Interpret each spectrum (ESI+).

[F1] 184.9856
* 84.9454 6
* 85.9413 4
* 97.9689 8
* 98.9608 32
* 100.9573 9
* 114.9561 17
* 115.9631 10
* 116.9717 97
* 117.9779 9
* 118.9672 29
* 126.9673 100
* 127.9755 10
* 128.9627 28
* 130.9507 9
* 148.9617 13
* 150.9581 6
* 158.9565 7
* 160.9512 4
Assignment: Reads as inorganic or metal-containing ion. It comes off at 733 s.

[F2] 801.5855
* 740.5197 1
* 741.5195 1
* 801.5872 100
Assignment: C46H82NaO9+; most likely C46H82O9 as [M+Na]+. No structure assigned. This ion alone may not settle the call. It comes off at 625 s.

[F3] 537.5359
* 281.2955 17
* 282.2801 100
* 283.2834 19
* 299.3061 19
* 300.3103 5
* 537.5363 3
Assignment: [M+H]+ of C34H68N2O2; a weak lead is N-[2-(hexadecanoylamino)ethyl]hexadecanamide, CCCCCCCCCCCCCCCC(=O)NCCNC(=O)CCCCCCCCCCCCCCC or something close to it. Class: Fatty Acyls. It comes off at 681 s.
Possible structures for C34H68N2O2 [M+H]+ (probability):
  0.68 N-[2-(hexadecanoylamino)ethyl]hexadecanamide, CCCCCCCCCCCCCCCC(=O)NCCNC(=O)CCCCCCCCCCCCCCC
  0.32 not listed
Assigned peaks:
  281.2955 C18H37N2+
  282.2801 C18H36NO+
  299.3061 C18H39N2O+
  537.5363 C34H69N2O2+ (precursor)

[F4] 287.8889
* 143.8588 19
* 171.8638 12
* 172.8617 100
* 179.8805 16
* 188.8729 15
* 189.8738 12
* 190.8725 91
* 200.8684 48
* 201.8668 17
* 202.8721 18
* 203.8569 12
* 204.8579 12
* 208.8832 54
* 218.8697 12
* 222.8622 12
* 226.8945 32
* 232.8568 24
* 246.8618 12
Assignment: Reads as inorganic or metal-containing ion. It comes off at 743 s.

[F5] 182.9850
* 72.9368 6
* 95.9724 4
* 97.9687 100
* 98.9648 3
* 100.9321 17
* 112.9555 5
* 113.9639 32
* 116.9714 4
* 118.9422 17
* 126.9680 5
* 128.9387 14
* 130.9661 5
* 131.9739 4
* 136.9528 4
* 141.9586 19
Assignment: Reads as inorganic or metal-containing ion. It comes off at 746 s.

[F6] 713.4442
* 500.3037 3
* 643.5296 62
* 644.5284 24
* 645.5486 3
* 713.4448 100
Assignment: The ion is C36H66NaO12+. This ion alone may not settle the call. It comes off at 698 s.

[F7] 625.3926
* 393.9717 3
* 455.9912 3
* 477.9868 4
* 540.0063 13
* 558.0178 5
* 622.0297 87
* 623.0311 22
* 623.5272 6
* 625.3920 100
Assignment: Ion formula probably C32H58NaO10+. This ion alone may not settle the call. Much of the strong signal is not assigned to this ion. It comes off at 678 s.

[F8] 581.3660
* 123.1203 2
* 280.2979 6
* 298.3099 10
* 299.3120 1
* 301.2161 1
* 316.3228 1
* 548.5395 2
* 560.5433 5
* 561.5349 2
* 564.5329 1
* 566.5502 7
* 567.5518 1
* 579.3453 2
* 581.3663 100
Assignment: Ion formula probably C30H54NaO9+. This ion alone may not settle the call. It comes off at 639 s.

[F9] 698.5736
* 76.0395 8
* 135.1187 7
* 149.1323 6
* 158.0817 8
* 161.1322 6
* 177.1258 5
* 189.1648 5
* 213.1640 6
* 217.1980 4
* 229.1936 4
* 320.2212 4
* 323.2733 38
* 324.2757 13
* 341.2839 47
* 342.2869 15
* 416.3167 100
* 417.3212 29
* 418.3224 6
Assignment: [M+H]+ of C44H75NO5; a weak lead is CCCCCCCCC=CCCCCCCCC(=O)OC1CCC2(C)C(CCC3C2CCC2(C)C(C(C)CCC(=O)NCC(=O)O)CCC32)C1 or something close to it. Class: Steroids and steroid derivatives. It comes off at 658 s.
Possible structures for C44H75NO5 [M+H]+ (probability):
  0.64 CCCCCCCCC=CCCCCCCCC(=O)OC1CCC2(C)C(CCC3C2CCC2(C)C(C(C)CCC(=O)NCC(=O)O)CCC32)C1
  0.36 not listed
Assigned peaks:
  76.0395 C2H6NO2+
  149.1323 C11H17+
  158.0817 C7H12NO3+
  161.1322 C12H17+
  189.1648 C14H21+
  213.1640 C16H21+
  320.2212 C19H30NO3+
  323.2733 C24H35+
  341.2839 C24H37O+
  416.3167 C26H42NO3+

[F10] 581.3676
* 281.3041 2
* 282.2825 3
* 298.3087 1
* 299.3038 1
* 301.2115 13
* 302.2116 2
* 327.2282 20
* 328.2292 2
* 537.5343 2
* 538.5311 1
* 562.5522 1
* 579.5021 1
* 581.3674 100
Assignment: Ion formula probably C30H54NaO9+. This ion alone may not settle the call. It comes off at 681 s.
Assigned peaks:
  327.2282 C20H32NaO2+
  581.3674 C30H54NaO9+ (precursor)

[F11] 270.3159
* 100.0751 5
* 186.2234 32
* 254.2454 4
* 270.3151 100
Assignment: The ion is C18H40N+. A better scan would help confirm this. It comes off at 655 s.

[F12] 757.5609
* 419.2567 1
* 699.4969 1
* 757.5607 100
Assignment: Ion formula probably C44H78NaO8+. This ion alone may not settle the call. It comes off at 625 s.

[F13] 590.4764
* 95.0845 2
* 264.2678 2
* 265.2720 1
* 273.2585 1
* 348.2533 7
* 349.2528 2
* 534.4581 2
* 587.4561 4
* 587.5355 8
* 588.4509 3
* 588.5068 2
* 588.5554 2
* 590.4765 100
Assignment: Ion formula probably C34H65NNaO5+. A better scan would help confirm this. It comes off at 622 s.

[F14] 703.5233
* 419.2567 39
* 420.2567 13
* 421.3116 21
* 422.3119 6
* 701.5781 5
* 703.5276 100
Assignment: Ion formula probably C39H72N2NaO7+. A better scan would help confirm this. It comes off at 688 s.

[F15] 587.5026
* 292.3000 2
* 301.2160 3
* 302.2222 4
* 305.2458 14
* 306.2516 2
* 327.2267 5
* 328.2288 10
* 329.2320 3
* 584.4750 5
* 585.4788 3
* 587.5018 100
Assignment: Ion formula probably C36H68NaO4+. It comes off at 682 s.

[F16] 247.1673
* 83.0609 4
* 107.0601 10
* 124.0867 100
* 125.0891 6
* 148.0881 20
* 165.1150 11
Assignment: Ion formula probably C12H19N6+. It comes off at 730 s.
Assigned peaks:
  107.0601 C6H7N2+
  124.0867 C6H10N3+

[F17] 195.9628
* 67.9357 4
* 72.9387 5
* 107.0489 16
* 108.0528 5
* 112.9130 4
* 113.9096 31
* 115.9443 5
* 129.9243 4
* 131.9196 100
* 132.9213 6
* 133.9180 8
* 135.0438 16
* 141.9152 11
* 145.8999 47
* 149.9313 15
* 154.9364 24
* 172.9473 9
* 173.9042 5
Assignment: Reads as inorganic or metal-containing ion. It comes off at 742 s.

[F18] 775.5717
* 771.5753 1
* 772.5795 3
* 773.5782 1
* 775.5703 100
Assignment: Ion formula probably C44H80NaO9+. This ion alone may not settle the call. It comes off at 621 s.

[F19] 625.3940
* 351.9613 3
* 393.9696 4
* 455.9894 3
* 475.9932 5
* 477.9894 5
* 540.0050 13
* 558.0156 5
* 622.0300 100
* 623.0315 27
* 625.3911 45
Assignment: The ion is C32H58NaO10+. This ion alone may not settle the call. Much of the strong signal is not assigned to this ion. It comes off at 724 s.

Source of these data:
Sample origin: Homo sapiens
Acquired on: maXis
Preparation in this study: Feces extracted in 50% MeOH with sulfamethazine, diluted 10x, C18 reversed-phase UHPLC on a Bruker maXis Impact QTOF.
Treatment: no buffer
Material: feces
Clinical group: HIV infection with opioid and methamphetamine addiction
Method: C18 RP-UHPLC, Bruker maXis Impact
Extract: 50% methanol
Data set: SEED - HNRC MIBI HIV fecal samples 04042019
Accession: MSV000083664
